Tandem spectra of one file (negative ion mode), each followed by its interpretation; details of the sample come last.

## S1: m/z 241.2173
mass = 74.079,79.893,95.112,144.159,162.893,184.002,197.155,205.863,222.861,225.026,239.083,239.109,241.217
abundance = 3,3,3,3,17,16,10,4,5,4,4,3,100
C15H29O2-; most likely C15H30O2 as [M-H]-. No structure assigned. The spectrum may be mixed. Elutes at 5.6 min. Collision energy 40.

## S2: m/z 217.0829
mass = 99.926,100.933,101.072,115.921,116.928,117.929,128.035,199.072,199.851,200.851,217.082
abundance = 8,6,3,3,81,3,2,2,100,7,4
C8H13N2O5-; most likely C8H14N2O5 as [M-H]-. No structure assigned. Much of the strong signal is not assigned to this ion. The spectrum may be mixed. Elutes at 5.6 min. Collision energy 40.

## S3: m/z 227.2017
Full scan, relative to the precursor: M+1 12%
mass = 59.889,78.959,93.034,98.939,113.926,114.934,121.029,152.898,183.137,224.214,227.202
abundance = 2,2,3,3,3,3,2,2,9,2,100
Ion formula C14H27O2-; adduct and structure open. This scan alone may not settle the call. Elutes at 5.7 min. Collision energy 40.

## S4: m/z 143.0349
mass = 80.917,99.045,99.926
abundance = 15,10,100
Ion formula C6H7O4-; adduct and structure open. The spectrum may be mixed. Elutes at 5.7 min. Collision energy 40.

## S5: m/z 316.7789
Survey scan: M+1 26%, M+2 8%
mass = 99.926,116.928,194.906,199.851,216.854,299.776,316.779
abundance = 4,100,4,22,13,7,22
Likely inorganic or metal-containing ion. Elutes at 5.7 min. Collision energy 40.

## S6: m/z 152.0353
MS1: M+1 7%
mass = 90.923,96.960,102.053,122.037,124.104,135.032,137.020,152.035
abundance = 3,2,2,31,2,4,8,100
Formula candidates: C7H6NO3- 0.90. If right, neutral C7H7NO3, [M-H]-. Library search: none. Elutes at 5.7 min. Collision energy 40.

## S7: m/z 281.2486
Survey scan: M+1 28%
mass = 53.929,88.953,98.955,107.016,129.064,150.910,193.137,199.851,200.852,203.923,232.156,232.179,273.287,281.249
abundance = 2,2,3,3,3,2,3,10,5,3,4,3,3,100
Ion formula probably C18H33O2-. Elutes at 5.7 min. Collision energy 40.

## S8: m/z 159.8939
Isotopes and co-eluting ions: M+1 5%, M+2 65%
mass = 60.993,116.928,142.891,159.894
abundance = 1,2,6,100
Likely inorganic or metal-containing ion. This scan alone may not settle the call. Elutes at 5.7 min. Collision energy 40.

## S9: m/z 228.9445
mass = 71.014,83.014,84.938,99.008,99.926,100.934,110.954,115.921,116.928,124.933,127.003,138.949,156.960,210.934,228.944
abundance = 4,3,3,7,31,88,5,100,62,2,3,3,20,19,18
Likely inorganic or metal-containing ion. Elutes at 5.7 min. Collision energy 40.

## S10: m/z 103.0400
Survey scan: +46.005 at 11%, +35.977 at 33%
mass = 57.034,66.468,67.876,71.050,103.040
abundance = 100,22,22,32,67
ann = C3H5O- (loss of CH2O2),-,-,-,C4H7O3- precursor
Ion formula C4H7O3-; adduct and structure open. This scan alone may not settle the call. Elutes at 5.7 min. Collision energy 40.

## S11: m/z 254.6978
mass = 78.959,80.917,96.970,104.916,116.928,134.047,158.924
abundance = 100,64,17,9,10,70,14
Likely inorganic or metal-containing ion. Elutes at 5.7 min. Collision energy 40.

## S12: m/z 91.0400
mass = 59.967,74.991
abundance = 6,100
C3H7O3-; most likely C3H8O3 as [M-H]-. No structure assigned. Much of the strong signal is not assigned to this ion. The spectrum may be mixed. Elutes at 5.7 min. Collision energy 40.

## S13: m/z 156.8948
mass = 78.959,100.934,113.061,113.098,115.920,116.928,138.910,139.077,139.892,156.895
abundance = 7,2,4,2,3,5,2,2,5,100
Likely inorganic or metal-containing ion. The spectrum may be mixed. Elutes at 5.7 min. Collision energy 40.

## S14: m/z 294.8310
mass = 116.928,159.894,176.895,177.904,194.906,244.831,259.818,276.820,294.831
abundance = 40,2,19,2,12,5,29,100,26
Likely inorganic or metal-containing ion. Elutes at 5.8 min. Collision energy 40.

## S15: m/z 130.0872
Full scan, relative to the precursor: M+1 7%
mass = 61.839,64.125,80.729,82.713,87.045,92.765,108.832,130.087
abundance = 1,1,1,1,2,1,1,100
Ion formula C6H12NO2-; adduct and structure open. This scan alone may not settle the call. Elutes at 5.8 min. Collision energy 40.

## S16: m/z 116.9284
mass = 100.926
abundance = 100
Likely inorganic or metal-containing ion. Elutes at 5.8 min. Collision energy 40.

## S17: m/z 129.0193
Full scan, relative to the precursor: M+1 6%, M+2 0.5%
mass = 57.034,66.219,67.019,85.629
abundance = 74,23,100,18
ann = C3H5O- (loss of C2O3),-,C4H3O- (loss of CH2O3),-
Ion formula C5H5O4-; adduct and structure open. Elutes at 5.8 min. Collision energy 40.

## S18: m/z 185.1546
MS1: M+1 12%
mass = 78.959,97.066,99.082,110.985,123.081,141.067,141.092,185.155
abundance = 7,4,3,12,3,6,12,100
C11H21O2-; most likely C11H22O2 as [M-H]-. No structure assigned. Elutes at 5.8 min. Collision energy 40.

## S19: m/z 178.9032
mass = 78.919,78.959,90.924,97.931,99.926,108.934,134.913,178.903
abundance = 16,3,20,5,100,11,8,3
Likely inorganic or metal-containing ion. The spectrum may be mixed. Elutes at 5.8 min. Collision energy 40.

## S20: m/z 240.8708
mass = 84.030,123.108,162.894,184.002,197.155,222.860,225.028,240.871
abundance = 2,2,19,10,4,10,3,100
Likely inorganic or metal-containing ion. The spectrum may be mixed. Elutes at 5.8 min. Collision energy 40.

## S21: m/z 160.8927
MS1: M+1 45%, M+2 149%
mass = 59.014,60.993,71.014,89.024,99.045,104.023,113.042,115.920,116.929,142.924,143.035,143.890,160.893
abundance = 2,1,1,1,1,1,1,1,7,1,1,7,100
Formula: undetermined. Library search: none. Elutes at 5.9 min. Collision energy 40.

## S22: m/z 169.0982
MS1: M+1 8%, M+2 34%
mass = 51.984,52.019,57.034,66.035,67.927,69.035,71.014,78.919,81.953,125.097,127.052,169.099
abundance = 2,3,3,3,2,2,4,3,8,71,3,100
Ion formula C8H13N2O2-; adduct and structure open. Elutes at 5.9 min. Collision energy 40.

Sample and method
Mass spectrometer: Thermo Q Exactive HF-X Orbitrap
Run type: pooled QC
Method: data-dependent MS/MS, negative mode
Sample: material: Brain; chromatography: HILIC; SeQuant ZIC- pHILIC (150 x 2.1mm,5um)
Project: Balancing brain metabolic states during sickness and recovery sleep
